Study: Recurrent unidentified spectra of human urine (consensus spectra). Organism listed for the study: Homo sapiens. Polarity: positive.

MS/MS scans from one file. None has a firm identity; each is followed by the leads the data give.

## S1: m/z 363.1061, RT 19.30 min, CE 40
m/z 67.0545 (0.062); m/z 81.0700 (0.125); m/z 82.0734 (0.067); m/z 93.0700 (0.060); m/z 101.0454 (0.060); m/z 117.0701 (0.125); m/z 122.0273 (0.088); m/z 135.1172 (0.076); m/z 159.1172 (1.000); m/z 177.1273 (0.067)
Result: Small ions: 159.1172 C12H15+, 135.1172 C10H15+, 117.0701 C9H9+, 93.0700 C7H9+, 81.0700 C6H9+, 67.0545 C5H7+. No confident formula. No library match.

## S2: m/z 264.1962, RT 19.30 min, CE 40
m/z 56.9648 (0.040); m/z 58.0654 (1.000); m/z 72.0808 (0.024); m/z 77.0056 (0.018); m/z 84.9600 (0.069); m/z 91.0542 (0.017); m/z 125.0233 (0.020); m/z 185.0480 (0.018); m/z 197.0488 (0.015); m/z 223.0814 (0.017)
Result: C16H26NO2+; most likely C16H25NO2 as [M+H]+. No structure assigned. This scan alone may not settle the call. (p = 0.83).
Annotated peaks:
58.0654 C3H8N+

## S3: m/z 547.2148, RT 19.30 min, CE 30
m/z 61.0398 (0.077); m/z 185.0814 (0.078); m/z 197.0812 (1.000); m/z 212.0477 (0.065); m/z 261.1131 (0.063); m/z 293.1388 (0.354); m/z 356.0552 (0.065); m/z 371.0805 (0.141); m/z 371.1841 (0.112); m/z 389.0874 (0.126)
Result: Tentative composition C26H36NaO11+. Another ion of the same compound would help confirm this. (p = 0.74).
Annotated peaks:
185.0814 C9H13O4+
197.0812 C10H13O4+
261.1131 C15H17O4+
293.1388 C16H21O5+
371.1841 C20H28NaO5+

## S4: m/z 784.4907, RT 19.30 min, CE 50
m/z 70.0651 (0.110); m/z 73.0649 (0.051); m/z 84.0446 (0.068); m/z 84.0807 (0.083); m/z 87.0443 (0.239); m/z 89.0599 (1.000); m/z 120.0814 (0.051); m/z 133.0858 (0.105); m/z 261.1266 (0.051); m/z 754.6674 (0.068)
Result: Likely HO-PEG17-OH, OCCOCCOCCOCCOCCOCCOCCOCCOCCOCCOCCOCCOCCOCCOCCOCCOCCO (C34H70O18, [M+NH4]+). (p = 0.84).
Candidates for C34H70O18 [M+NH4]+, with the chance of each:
HO-PEG17-OH, OCCOCCOCCOCCOCCOCCOCCOCCOCCOCCOCCOCCOCCOCCOCCOCCOCCO, p=84%
something else, p=16%
Annotated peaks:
73.0649 C4H9O+
87.0443 C4H7O2+
89.0599 C4H9O2+ (piece *CCOCCO)
133.0858 C6H13O3+ (piece *CCOCCOCCO)

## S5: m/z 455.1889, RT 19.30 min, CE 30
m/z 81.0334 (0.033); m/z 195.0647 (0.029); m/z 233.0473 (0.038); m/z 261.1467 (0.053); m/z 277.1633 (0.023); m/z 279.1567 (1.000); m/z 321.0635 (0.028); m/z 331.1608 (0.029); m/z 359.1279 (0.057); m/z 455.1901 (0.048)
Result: C20H32NaO10+; most likely C20H32O10 as [M+Na]+. No structure assigned. (p = 0.82).
Annotated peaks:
261.1467 C14H22NaO3+
279.1567 C14H24NaO4+
455.1901 C20H32NaO10+ (precursor)

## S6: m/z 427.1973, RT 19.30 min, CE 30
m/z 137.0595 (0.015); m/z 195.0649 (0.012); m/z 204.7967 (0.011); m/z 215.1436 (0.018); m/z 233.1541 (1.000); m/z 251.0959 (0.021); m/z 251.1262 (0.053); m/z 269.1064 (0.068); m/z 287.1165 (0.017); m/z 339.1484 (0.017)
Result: Tentative composition C21H31O9+. (p = 0.81).
Annotated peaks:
233.1541 C15H21O2+

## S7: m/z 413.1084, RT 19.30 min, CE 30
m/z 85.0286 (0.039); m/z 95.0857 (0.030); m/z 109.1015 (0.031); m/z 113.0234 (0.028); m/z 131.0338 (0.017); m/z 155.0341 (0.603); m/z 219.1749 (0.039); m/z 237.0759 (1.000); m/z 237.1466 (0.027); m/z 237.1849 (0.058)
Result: Tentative composition C18H21O11+. This scan alone may not settle the call. (p = 0.77).
Annotated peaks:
155.0341 C7H7O4+
237.0759 C12H13O5+

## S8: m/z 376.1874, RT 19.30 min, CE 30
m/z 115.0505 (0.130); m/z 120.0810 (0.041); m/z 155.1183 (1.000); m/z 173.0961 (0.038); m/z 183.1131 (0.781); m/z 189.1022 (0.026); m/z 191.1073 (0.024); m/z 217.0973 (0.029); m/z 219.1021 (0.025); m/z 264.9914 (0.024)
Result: C19H26N3O5+; most likely C19H25N3O5 as [M+H]+. No structure assigned. Class: Carboxylic acids and derivatives. (p = 0.84).
Annotated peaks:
115.0505 C4H7N2O2+
120.0810 C8H10N+
155.1183 C8H15N2O+
183.1131 C9H15N2O2+

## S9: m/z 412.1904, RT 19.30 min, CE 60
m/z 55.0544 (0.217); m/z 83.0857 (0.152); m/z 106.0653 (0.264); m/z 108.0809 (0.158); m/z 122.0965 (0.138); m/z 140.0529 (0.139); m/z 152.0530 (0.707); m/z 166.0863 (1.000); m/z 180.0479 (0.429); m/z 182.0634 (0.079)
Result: Tentative composition C19H30N3O5S+. (p = 0.57).
Annotated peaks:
55.0544 C4H7+
83.0857 C6H11+
106.0653 C7H8N+
108.0809 C7H10N+
122.0965 C8H12N+
140.0529 C7H10NS+
152.0530 C8H10NS+
166.0863 C9H12NO2+
180.0479 C9H10NOS+
182.0634 C9H12NOS+

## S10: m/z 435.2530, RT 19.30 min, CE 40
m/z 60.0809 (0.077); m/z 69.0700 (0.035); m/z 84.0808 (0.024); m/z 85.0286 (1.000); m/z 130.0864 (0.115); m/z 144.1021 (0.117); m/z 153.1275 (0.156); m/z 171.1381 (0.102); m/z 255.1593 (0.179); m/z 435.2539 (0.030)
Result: Ranked ion formulas (unconfirmed): C20H39N2O6S+ (100% of fragment height). Top candidate: [M+H]+ of C20H38N2O6S. Under C20H39N2O6S+: main product ions: 255.1593 C14H23O4+, 171.1381 C10H19O2+, 153.1275 C10H17O+, 144.1021 C7H14NO2+, 130.0864 C6H12NO2+, 85.0286 C4H5O2+, 60.0809 C3H10N+. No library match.

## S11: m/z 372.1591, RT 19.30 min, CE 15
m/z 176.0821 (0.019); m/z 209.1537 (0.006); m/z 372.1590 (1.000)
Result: Likely Trazodone, O=c1n(CCCN2CCN(c3cccc(Cl)c3)CC2)nc2ccccn12 (C19H22ClN5O, [M+H]+). This scan alone may not settle the call. (p = 0.86).
Candidates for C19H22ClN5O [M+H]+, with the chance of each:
Trazodone, O=c1n(CCCN2CCN(c3cccc(Cl)c3)CC2)nc2ccccn12, p=86%
something else, p=14%
Annotated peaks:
176.0821 C9H10N3O+ (piece *CCCn1nc2ccccn2c1=O)
372.1590 C19H23ClN5O+ (precursor)

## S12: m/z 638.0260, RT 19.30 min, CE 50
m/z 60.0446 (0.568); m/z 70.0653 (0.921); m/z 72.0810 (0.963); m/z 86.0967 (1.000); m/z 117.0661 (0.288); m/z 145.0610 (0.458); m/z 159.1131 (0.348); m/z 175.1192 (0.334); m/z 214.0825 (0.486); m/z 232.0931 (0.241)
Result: Small ions: 159.1131 C7H15N2O2+, 145.0610 C5H9N2O3+, 117.0661 C4H9N2O2+, 86.0967 C5H12N+, 72.0810 C4H10N+, 70.0653 C4H8N+, 60.0446 C2H6NO+. Commonly read as 86.0967 (leucine or isoleucine immonium), 70.0653 (proline immonium), though other structures fit. No confident formula. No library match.

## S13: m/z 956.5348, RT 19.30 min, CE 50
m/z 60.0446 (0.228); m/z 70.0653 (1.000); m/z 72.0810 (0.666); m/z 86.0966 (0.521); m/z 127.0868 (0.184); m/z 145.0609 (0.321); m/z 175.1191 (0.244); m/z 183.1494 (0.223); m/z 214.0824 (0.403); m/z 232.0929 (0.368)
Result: Small ions: 145.0609 C5H9N2O3+, 127.0868 C6H11N2O+, 86.0966 C5H12N+, 72.0810 C4H10N+, 70.0653 C4H8N+, 60.0446 C2H6NO+. Commonly read as 86.0966 (leucine or isoleucine immonium), 70.0653 (proline immonium), though other structures fit. No confident formula. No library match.

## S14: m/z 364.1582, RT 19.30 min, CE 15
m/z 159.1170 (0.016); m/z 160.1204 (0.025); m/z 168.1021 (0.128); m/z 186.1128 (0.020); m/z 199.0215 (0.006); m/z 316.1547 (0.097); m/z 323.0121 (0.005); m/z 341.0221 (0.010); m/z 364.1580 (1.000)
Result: Precursor loses CH4S to 316.1547. Ranked ion formulas (unconfirmed): C19H26NO4S+ (76% of fragment height). Top candidate: [M+H]+ of C19H25NO4S. Under C19H26NO4S+: fragment formulas: 316.1547 C18H22NO4+, 199.0215 C12H7OS+, 186.1128 C9H16NO3+, 168.1021 C9H14NO2+, 159.1170 C12H15+. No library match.

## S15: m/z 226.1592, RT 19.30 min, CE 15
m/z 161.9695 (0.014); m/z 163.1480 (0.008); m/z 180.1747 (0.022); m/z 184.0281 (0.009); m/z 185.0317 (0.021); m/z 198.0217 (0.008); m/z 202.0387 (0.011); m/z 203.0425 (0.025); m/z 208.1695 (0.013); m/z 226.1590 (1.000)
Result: Ion formula C16H20N+; adduct and structure open. This scan alone may not settle the call.
